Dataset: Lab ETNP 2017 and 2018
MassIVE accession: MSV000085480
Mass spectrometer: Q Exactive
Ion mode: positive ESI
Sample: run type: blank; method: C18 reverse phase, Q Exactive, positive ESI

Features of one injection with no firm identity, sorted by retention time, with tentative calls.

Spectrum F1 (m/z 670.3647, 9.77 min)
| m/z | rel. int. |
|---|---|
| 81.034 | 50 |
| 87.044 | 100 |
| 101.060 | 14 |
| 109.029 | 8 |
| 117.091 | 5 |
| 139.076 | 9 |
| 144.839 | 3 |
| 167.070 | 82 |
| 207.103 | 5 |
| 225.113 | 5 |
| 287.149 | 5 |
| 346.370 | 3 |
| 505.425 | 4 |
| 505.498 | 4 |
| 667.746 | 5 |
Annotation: No confident match or formula.

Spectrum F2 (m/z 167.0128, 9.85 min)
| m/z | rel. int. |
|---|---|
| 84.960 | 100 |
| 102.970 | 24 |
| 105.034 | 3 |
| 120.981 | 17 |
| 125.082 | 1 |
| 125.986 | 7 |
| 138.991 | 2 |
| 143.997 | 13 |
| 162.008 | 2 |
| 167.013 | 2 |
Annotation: Reads as inorganic or metal-containing ion.

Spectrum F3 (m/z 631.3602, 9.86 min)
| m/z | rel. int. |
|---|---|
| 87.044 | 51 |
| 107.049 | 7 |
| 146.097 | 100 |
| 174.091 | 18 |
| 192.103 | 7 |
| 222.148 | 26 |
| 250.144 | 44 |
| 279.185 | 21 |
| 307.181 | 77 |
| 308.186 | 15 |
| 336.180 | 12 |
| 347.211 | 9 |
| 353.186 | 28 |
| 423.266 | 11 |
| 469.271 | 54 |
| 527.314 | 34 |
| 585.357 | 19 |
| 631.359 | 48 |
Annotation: Unknown.

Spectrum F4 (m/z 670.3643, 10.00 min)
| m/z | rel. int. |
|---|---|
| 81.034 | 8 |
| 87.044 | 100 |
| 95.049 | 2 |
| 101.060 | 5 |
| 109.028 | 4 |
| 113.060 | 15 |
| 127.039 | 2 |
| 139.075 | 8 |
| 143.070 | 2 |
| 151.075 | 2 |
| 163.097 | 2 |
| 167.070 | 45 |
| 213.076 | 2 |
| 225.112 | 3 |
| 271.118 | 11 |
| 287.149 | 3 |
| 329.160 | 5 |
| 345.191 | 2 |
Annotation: Candidate ion formulas, none certain: C30H56NO15+, score 0.79. Top candidate: [M+NH4]+ of C30H52O15. Assuming C30H56NO15+: fragments: 329.160 C16H25O7+, 271.118 C13H19O6+, 167.070 C9H11O3+, 139.075 C8H11O2+, 113.060 C6H9O2+, 101.060 C5H9O2+, 87.044 C4H7O2+, 81.034 C5H5O+.

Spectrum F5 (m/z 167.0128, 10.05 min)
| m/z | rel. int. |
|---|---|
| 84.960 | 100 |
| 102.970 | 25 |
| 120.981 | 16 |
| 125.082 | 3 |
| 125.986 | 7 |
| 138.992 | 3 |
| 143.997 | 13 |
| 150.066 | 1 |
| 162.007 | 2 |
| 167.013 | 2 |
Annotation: Reads as inorganic or metal-containing ion.

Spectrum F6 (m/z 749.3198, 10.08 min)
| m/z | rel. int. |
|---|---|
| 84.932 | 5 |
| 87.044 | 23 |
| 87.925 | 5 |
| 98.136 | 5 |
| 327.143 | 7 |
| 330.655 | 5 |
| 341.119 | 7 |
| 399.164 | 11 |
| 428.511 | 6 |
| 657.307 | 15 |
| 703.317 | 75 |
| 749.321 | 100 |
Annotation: Candidate ion formulas, none certain: C45H46N2NaO7+, score 0.30.

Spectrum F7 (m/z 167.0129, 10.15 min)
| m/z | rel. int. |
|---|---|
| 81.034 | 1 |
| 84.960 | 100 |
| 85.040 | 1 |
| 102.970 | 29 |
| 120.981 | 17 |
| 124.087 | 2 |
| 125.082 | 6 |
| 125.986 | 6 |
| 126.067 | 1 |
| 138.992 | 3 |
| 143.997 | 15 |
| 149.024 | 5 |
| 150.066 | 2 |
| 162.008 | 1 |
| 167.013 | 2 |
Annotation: Reads as inorganic or metal-containing ion.

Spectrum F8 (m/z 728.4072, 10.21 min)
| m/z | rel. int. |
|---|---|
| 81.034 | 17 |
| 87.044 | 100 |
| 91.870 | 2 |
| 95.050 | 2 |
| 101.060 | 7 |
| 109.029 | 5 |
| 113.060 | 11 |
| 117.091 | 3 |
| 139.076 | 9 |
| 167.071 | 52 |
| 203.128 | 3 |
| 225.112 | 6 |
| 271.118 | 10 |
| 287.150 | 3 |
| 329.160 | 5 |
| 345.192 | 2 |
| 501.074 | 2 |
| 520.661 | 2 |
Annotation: Candidate ion formulas, none certain: C33H62NO16+, score 0.70. Top candidate: [M+NH4]+ of C33H58O16. Assuming C33H62NO16+: fragments: 329.160 C16H25O7+, 271.118 C13H19O6+, 225.112 C12H17O4+, 167.071 C9H11O3+, 139.076 C8H11O2+, 113.060 C6H9O2+, 109.029 C6H5O2+, 101.060 C5H9O2+, 87.044 C4H7O2+, 81.034 C5H5O+.

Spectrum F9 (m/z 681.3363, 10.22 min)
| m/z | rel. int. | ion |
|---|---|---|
| 87.044 | 8 | C4H7O2+ |
| 146.097 | 17 | C10H12N+ |
| 174.093 | 2 |  |
| 204.138 | 3 | C13H18NO+ |
| 250.144 | 18 | C14H20NO3+ |
| 307.181 | 8 | C20H23N2O+ |
| 308.185 | 2 |  |
| 347.212 | 5 | C23H27N2O+ |
| 405.180 | 2 |  |
| 405.255 | 2 |  |
| 451.261 | 7 |  |
| 461.079 | 2 |  |
| 555.311 | 3 |  |
| 577.285 | 2 | C28H44NNaO10+• |
| 589.326 | 5 |  |
| 613.350 | 19 | C34H49N2O8+ (CHNaO2 lost) |
| 635.333 | 15 | C34H48N2NaO8+ (CH2O2 lost) |
| 681.337 | 100 | precursor |
Annotation: C35H50N2NaO10+; most likely C35H50N2O10 as [M+Na]+. No structure assigned. Another ion of the same compound would help confirm this.

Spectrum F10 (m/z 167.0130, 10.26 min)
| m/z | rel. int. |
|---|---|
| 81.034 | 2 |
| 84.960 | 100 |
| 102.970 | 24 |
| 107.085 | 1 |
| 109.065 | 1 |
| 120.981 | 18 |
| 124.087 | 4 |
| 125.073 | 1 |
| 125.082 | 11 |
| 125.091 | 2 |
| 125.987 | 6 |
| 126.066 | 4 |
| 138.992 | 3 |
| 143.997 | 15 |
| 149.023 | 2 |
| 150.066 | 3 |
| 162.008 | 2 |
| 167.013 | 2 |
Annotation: Reads as inorganic or metal-containing ion.

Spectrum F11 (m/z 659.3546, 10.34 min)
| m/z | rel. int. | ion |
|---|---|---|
| 87.044 | 100 | C4H7O2+ |
| 88.048 | 11 |  |
| 146.097 | 55 | C10H12N+ |
| 186.128 | 8 | C13H16N+ |
| 204.139 | 5 | C13H18NO+ |
| 250.144 | 49 | C14H20NO3+ |
| 305.166 | 8 | C20H21N2O+ |
| 308.185 | 9 |  |
| 319.217 | 6 | C22H27N2+ |
| 347.213 | 21 | C23H27N2O+ |
| 393.219 | 21 |  |
| 439.225 | 7 | C25H31N2O5+ |
| 451.259 | 22 | C27H35N2O4+ |
| 497.264 | 45 | C28H37N2O6+ (C7H14O4 lost) |
| 509.301 | 6 | C30H41N2O5+ (C5H10O5 lost) |
| 555.307 | 13 | C31H43N2O7+ (C4H8O3 lost) |
| 613.346 | 33 |  |
| 659.353 | 14 | precursor |
Annotation: C35H51N2O10+; most likely C35H50N2O10 as [M+H]+. No structure assigned.

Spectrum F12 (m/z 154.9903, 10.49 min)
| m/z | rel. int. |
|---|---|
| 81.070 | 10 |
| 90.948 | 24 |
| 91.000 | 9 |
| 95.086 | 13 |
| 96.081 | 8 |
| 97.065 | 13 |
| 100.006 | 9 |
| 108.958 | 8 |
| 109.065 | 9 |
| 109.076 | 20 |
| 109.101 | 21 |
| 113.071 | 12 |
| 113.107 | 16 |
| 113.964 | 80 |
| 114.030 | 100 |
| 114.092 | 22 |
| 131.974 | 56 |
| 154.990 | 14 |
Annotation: No confident match or formula.

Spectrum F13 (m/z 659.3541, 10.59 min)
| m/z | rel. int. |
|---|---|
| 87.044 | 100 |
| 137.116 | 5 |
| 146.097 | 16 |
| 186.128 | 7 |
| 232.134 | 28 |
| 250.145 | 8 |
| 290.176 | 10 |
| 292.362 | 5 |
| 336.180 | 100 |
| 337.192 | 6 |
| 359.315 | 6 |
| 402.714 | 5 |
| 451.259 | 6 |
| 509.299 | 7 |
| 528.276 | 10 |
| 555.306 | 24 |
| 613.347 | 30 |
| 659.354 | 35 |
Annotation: Candidate ion formulas, none certain: C35H51N2O10+, score 0.73. Assuming C35H51N2O10+: main product ions: 613.347 C34H49N2O8+, 555.306 C31H43N2O7+, 528.276 C33H38NO5+, 451.259 C27H35N2O4+, 359.315 C21H43O4+, 337.192 C21H25N2O2+, 336.180 C18H26NO5+, 290.176 C17H24NO3+, 250.145 C14H20NO3+, 232.134 C14H18NO2+, 186.128 C13H16N+, 146.097 C10H12N+, 87.044 C4H7O2+. Neutral losses: CH2O2 to 613.347.

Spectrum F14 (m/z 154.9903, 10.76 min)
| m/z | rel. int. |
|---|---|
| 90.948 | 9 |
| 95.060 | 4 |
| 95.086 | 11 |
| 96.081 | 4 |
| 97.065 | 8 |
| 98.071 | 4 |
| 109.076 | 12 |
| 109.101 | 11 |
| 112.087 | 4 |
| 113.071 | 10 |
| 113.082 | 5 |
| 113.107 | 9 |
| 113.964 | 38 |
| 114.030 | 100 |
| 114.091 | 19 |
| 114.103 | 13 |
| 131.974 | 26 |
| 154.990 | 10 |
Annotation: No annotation.

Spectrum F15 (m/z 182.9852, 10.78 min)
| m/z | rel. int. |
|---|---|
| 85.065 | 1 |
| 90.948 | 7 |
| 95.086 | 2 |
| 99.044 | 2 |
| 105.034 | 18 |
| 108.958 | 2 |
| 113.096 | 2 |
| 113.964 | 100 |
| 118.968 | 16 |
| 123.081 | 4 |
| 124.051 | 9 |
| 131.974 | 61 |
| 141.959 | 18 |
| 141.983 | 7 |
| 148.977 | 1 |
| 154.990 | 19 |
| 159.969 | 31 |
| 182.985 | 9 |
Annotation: Reads as inorganic or metal-containing ion.

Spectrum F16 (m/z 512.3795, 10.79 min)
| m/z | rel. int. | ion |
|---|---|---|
| 83.086 | 3 |  |
| 85.101 | 32 | C6H13+ |
| 87.044 | 6 | C4H7O2+ |
| 89.060 | 100 | C4H9O2+ |
| 99.117 | 3 |  |
| 117.091 | 5 | C6H13O2+ |
| 133.086 | 62 | C6H13O3+ |
| 136.904 | 4 |  |
| 141.164 | 7 | C10H21+ |
| 177.112 | 21 | C8H17O4+ |
| 202.141 | 3 |  |
| 229.217 | 5 | C14H29O2+ |
| 256.264 | 11 | C16H34NO+ |
| 283.176 | 4 |  |
| 283.264 | 13 |  |
| 327.201 | 16 | C14H31O8+ (C11H23NO lost) |
| 467.357 | 11 | C24H51O8+ (CH3NO lost) |
| 512.379 | 11 | precursor |
Annotation: C25H54NO9+; most likely C25H50O9 as [M+NH4]+. No structure assigned. Class: Carboxylic acids and derivatives.

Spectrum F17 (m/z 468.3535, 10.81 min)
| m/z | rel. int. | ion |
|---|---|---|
| 83.086 | 4 |  |
| 85.101 | 26 | C6H13+ |
| 87.044 | 3 |  |
| 89.060 | 100 | C4H9O2+ |
| 99.117 | 3 |  |
| 107.070 | 2 |  |
| 117.091 | 3 |  |
| 130.087 | 2 |  |
| 133.086 | 48 | C6H13O3+ |
| 177.112 | 14 | C8H17O4+ |
| 195.123 | 4 |  |
| 205.108 | 2 |  |
| 229.217 | 7 | C14H29O2+ |
| 239.149 | 3 |  |
| 273.241 | 3 |  |
| 283.176 | 26 | C12H27O7+ (C11H23NO lost) |
| 423.333 | 19 | C22H47O7+ (CH3NO lost) |
| 468.354 | 5 | precursor |
Annotation: C23H50NO8+; most likely C23H46O8 as [M+NH4]+. No structure assigned. A better scan would help confirm this.
Possible structures for C23H46O8 [M+NH4]+ (probability): CCCCCCCCCCOCCOCCOCCOCCOCCOCC(=O)OC: 12%; other: 88%

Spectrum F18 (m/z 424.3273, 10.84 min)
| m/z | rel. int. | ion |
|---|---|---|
| 83.086 | 4 |  |
| 85.101 | 21 | C6H13+ |
| 89.060 | 100 | C4H9O2+ |
| 99.117 | 3 |  |
| 107.070 | 3 |  |
| 133.086 | 63 | C6H13O3+ |
| 141.164 | 2 |  |
| 151.097 | 5 | C6H15O4+ |
| 177.112 | 10 | C8H17O4+ |
| 184.889 | 3 |  |
| 185.190 | 2 |  |
| 195.123 | 3 |  |
| 205.107 | 2 |  |
| 229.217 | 6 | C14H29O2+ (C7H17NO5 lost) |
| 239.149 | 40 | C10H23O6+ (C11H23NO lost) |
| 379.306 | 27 | C20H43O6+ (CH3NO lost) |
| 383.201 | 2 |  |
| 424.323 | 3 | precursor |
Annotation: Tentative composition C21H46NO7+.
Possible structures for C21H42O7 [M+NH4]+ (probability): CCCCCCCCCCOCCOCCOCCOCCOCCOC=O (in silico): 13%; other: 87%

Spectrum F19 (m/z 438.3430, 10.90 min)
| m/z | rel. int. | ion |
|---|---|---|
| 83.086 | 3 |  |
| 85.101 | 35 | C6H13+ |
| 89.060 | 100 | C4H9O2+ |
| 97.101 | 5 | C7H13+ |
| 99.117 | 5 | C7H15+ |
| 117.091 | 4 |  |
| 133.086 | 69 | C6H13O3+ |
| 151.097 | 6 | C6H15O4+ |
| 155.180 | 6 | C11H23+ |
| 177.112 | 17 | C8H17O4+ |
| 195.123 | 5 | C8H19O5+ |
| 205.106 | 3 |  |
| 239.149 | 39 | C10H23O6+ (C12H25NO lost) |
| 243.232 | 4 | C15H31O2+ (C7H17NO5 lost) |
| 287.259 | 4 | C17H35O3+ (C5H13NO4 lost) |
| 393.322 | 38 | C21H45O6+ (CH3NO lost) |
| 421.354 | 8 |  |
| 438.346 | 4 | precursor |
Annotation: C22H48NO7+; most likely C22H44O7 as [M+NH4]+. No structure assigned. A better scan would help confirm this.
Possible structures for C22H44O7 [M+NH4]+ (probability): 3,6,9,12,15-Pentaoxaheptacosanoicacid, CCCCCCCCCCCCOCCOCCOCCOCCOCC(=O)O: 25%; other: 75%

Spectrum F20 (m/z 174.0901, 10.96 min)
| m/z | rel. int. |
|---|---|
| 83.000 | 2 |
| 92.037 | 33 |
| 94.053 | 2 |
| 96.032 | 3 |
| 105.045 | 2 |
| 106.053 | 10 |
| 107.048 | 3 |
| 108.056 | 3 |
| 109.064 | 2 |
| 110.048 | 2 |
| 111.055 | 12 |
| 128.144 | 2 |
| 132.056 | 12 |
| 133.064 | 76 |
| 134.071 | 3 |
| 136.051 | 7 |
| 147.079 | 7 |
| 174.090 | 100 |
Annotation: Not annotated.

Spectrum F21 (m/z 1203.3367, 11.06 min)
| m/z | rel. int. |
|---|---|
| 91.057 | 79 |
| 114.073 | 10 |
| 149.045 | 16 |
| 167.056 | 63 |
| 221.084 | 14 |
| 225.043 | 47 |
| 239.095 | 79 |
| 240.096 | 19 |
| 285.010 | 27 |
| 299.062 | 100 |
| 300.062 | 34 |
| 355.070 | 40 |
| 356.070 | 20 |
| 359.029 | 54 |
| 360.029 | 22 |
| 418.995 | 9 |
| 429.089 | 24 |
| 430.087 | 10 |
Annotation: Reads as siloxane background ion.

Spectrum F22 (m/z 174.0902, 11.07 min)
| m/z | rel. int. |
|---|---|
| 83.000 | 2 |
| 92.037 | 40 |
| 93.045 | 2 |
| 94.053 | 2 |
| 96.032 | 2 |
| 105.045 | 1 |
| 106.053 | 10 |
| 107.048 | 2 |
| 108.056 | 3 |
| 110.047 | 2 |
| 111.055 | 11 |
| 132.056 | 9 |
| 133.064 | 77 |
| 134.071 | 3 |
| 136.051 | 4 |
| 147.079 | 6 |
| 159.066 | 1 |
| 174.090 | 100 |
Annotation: Not annotated.

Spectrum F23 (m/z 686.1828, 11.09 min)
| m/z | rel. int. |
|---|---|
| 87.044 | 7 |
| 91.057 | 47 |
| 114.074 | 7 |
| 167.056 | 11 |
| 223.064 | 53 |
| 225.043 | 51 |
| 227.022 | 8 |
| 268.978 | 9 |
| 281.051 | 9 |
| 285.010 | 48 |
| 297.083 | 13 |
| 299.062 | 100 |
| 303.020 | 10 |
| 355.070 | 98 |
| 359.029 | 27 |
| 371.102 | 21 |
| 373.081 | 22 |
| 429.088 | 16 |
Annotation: Reads as siloxane background ion.

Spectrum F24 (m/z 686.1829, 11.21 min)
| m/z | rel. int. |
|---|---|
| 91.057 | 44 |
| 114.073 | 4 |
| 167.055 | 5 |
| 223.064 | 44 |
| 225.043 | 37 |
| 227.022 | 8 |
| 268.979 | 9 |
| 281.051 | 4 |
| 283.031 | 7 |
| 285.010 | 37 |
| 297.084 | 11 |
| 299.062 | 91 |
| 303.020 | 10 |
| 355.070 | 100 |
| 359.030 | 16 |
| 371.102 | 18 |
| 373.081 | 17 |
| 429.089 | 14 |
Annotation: Reads as siloxane background ion.

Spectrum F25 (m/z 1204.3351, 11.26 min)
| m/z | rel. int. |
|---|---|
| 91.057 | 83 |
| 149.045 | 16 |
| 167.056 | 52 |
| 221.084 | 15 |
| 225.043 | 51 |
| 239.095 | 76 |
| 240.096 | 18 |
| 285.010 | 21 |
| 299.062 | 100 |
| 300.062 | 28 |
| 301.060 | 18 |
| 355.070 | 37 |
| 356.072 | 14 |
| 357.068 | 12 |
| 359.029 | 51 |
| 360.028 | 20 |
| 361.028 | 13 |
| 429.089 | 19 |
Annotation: Reads as siloxane background ion.
